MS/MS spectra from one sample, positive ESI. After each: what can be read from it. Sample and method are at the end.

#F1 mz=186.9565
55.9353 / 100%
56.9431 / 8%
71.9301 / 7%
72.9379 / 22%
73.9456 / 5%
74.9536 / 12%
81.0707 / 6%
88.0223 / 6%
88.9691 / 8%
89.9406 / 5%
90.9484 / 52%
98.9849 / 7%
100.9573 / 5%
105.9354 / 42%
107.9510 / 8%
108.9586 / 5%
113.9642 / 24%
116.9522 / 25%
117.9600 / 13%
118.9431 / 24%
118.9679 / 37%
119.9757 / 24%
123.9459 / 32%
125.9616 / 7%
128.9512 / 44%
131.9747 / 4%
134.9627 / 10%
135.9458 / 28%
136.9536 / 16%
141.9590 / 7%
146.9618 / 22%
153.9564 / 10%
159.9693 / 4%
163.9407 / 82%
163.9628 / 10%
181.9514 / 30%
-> Reads as inorganic or metal-containing ion. tR 1.4 min.

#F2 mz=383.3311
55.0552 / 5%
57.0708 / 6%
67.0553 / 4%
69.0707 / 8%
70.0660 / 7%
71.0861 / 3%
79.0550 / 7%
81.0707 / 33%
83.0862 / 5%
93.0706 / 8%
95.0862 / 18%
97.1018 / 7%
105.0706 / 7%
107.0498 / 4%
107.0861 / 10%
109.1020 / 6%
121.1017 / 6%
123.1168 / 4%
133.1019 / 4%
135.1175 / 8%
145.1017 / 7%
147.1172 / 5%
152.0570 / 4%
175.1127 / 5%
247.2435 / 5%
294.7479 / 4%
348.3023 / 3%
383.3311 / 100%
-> Fragments with one fitting formula: 147.1172 C11H15+, 145.1017 C11H13+, 135.1175 C10H15+, 133.1019 C10H13+, 121.1017 C9H13+, 109.1020 C8H13+, 107.0861 C8H11+, 107.0498 C7H7O+, 105.0706 C8H9+, 97.1018 C7H13+, 95.0862 C7H11+, 93.0706 C7H9+, 83.0862 C6H11+, 81.0707 C6H9+, 79.0550 C6H7+, 71.0861 C5H11+, 70.0660 C4H8N+, 69.0707 C5H9+, 67.0553 C5H7+, 57.0708 C4H9+, 55.0552 C4H7+. Often a marker: 70.0660 (proline immonium); isomers are possible. tR 1.4 min.

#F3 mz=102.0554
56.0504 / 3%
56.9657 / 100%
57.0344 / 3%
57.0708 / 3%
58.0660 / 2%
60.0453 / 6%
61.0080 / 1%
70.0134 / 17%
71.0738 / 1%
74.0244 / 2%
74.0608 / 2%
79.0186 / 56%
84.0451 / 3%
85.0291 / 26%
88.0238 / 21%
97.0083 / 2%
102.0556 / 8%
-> Best ion formula, uncertain: C4H8NO2+. Some main peaks are unassigned, so the spectrum may be mixed. tR 1.4 min.

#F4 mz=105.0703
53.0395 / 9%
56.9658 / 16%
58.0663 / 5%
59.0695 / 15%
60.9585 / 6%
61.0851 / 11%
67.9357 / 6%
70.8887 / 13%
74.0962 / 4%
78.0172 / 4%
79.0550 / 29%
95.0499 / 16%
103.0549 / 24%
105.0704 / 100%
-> Composition C8H9+; not identified further. tR 1.4 min.

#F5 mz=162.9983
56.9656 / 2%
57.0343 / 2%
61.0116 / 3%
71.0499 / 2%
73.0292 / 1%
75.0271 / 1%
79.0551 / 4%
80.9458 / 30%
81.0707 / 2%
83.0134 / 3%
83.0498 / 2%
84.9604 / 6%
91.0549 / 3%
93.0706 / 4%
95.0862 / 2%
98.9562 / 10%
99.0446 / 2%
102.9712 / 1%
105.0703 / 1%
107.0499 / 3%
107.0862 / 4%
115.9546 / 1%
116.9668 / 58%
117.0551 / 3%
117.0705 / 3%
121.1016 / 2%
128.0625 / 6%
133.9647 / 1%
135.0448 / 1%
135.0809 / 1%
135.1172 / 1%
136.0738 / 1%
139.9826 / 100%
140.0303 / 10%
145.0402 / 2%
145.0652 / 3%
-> Reads as inorganic or metal-containing ion. A better scan would help confirm this. tR 1.5 min.

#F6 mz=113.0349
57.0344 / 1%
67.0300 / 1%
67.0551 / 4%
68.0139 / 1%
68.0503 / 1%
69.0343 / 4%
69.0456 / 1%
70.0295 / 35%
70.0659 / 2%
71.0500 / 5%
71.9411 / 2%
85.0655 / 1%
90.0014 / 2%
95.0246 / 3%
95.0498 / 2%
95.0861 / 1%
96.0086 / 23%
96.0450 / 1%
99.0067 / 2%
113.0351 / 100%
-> Likely Uracil, O=c1cc[nH]c(=O)[nH]1 (C4H4N2O2, [M+H]+). Likely class: Diazines. tR 1.5 min.
Structure candidates for C4H4N2O2 [M+H]+, most likely first: Uracil, O=c1cc[nH]c(=O)[nH]1 0.78; something else 0.22
Peak assignments: 113.0351 = C4H5N2O2+ precursor; 96.0086 = C4H2NO2+ loss of NH3; 95.0246 = C4H3N2O+ loss of H2O; 70.0295 = C3H4NO+ loss of HNCO

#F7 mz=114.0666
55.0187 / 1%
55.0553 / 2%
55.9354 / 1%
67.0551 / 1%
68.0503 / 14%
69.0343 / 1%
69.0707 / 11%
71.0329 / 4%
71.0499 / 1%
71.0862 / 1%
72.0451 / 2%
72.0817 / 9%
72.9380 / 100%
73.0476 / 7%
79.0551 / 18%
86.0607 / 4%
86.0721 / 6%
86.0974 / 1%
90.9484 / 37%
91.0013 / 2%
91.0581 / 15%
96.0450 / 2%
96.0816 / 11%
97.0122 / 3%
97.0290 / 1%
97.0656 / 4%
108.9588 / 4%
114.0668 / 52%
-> Composition C4H8N3O+; not identified further. A better scan would help confirm this. tR 1.5 min.

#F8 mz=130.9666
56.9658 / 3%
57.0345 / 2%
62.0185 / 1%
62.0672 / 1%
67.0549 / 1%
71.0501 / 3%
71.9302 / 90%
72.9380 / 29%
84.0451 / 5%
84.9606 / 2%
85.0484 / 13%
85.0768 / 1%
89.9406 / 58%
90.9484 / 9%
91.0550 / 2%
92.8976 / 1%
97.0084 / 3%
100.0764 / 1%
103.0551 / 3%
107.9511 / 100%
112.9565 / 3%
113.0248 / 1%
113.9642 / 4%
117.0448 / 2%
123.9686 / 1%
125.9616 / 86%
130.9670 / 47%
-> Reads as inorganic or metal-containing ion. tR 1.5 min.

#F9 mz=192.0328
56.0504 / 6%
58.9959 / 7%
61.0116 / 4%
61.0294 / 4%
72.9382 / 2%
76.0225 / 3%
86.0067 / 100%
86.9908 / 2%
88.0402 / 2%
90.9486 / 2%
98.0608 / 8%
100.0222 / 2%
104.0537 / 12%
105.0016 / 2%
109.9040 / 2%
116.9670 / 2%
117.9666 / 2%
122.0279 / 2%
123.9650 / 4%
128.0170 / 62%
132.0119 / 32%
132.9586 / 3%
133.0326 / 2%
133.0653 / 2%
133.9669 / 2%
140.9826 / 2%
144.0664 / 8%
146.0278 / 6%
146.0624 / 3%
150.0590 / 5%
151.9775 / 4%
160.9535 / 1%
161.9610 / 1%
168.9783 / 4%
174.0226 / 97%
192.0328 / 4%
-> C6H10NO4S+; most likely C6H9NO4S as [M+H]+. No structure assigned. Likely class: Carboxylic acids and derivatives. tR 1.5 min.
Structure candidates for C6H9NO4S [M+H]+, most likely first: 2-(carboxymethyl)-1,3-thiazolidine-4-carboxylic acid, O=C(O)CC1NC(C(=O)O)CS1 0.11; 2-(2-oxopropanoylamino)-3-sulfanylpropanoic acid, CC(=O)C(=O)NC(CS)C(=O)O (in silico) 0.06; 2-methyl-1,3-thiazolidine-2,4-dicarboxylic acid, CC1(C(=O)O)NC(C(=O)O)CS1 0.04; something else 0.79
Peak assignments: 192.0328 = C6H10NO4S+ precursor; 174.0226 = C6H8NO3S+ loss of H2O; 146.0278 = C5H8NO2S+ loss of CH2O2; 144.0664 = C6H10NO3+ loss of OS; 132.0119 = C4H6NO2S+ loss of C2H4O2; 128.0170 = C5H6NOS+ loss of CH2O2 + H2O; 104.0537 = C4H10NS+ loss of C2O4; 98.0608 = C5H8NO+ loss of CH2O3S; 86.0067 = C3H4NS+; 58.9959 = C2H3S+; 56.0504 = C3H6N+

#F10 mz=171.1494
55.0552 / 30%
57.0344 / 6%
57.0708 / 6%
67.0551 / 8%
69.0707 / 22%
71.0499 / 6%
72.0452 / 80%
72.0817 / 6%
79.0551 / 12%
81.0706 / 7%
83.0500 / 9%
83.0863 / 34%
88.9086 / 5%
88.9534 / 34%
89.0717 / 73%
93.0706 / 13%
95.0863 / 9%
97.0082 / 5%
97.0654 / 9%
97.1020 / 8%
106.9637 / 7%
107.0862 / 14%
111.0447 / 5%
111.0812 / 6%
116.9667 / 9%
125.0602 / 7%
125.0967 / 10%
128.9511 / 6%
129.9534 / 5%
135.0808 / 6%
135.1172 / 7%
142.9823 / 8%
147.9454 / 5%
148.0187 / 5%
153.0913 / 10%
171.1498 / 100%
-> C9H19N2O+; most likely C9H18N2O as [M+H]+. No structure assigned. tR 1.5 min.
Peak assignments: 171.1498 = C9H19N2O+ precursor; 125.0967 = C8H13O+ loss of CH6N2; 111.0812 = C7H11O+ loss of C2H8N2; 107.0862 = C8H11+ loss of CH8N2O; 97.1020 = C7H13+ loss of C2H6N2O; 97.0654 = C6H9O+ loss of C3H10N2; 95.0863 = C7H11+ loss of C2H8N2O; 93.0706 = C7H9+ loss of C2H10N2O; 89.0717 = C3H9N2O+ loss of C6H10; 83.0863 = C6H11+ loss of C3H8N2O; 83.0500 = C5H7O+ loss of C4H12N2; 81.0706 = C6H9+ loss of C3H10N2O; 79.0551 = C6H7+ loss of C3H12N2O; 72.0817 = C4H10N+ loss of C5H9NO; 72.0452 = C3H6NO+ loss of C6H13N; 71.0499 = C4H7O+; 69.0707 = C5H9+; 67.0551 = C5H7+; 57.0708 = C4H9+; 57.0344 = C3H5O+; 55.0552 = C4H7+

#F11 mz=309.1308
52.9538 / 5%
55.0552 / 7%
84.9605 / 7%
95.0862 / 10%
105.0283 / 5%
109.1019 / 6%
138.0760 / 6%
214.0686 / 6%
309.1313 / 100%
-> Best ion formula, uncertain: C14H22NaO6+. A better scan would help confirm this. tR 1.6 min.

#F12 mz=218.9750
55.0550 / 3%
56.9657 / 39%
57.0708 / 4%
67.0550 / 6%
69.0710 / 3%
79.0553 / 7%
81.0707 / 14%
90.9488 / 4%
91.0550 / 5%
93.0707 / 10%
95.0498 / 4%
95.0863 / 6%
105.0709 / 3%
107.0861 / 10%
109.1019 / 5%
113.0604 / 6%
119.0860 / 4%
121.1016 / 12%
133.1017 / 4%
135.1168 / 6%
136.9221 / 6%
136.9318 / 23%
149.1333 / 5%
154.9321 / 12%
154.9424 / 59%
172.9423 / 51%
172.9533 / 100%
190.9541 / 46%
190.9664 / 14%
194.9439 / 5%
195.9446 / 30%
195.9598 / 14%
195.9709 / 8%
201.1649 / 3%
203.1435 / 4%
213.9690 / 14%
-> Reads as inorganic or metal-containing ion. tR 1.6 min.

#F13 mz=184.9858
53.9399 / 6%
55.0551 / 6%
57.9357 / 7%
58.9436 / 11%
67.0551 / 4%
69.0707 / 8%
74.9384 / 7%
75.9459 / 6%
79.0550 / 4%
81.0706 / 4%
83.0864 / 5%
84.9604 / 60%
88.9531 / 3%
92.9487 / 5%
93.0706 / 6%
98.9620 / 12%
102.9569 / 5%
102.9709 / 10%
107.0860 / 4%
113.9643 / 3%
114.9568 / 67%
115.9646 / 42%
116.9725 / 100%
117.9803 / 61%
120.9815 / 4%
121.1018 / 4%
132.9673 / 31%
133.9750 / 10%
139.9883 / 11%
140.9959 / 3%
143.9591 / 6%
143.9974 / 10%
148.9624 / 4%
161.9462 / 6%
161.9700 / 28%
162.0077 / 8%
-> Reads as inorganic or metal-containing ion. tR 1.6 min.

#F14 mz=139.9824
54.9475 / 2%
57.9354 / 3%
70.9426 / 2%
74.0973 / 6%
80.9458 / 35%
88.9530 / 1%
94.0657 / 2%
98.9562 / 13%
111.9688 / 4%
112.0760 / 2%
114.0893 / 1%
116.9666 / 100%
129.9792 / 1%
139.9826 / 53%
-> Reads as inorganic or metal-containing ion. tR 1.6 min.

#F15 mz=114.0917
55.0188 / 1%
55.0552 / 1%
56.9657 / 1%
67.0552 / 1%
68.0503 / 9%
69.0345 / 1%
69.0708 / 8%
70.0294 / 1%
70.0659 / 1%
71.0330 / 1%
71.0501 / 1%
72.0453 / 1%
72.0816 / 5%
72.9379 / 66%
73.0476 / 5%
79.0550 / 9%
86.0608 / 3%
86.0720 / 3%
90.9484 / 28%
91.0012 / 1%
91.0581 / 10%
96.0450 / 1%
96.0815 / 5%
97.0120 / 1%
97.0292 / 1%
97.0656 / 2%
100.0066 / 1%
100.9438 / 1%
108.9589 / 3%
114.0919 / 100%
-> C6H12NO+; most likely C6H11NO as [M+H]+. No structure assigned. tR 1.6 min.

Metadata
Organism: Mus musculus
Instrument: Q Exactive Plus
Preparation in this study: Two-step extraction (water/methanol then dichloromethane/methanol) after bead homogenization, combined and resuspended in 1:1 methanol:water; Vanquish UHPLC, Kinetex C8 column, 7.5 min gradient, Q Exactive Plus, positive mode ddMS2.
Treatment: influenza A virus infection
Method: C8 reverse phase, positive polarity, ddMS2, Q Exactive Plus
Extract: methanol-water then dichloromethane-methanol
Health: influenza
Latitude and longitude as deposited: 35.19 N, 97.44 W
Material: lung tissue
Study: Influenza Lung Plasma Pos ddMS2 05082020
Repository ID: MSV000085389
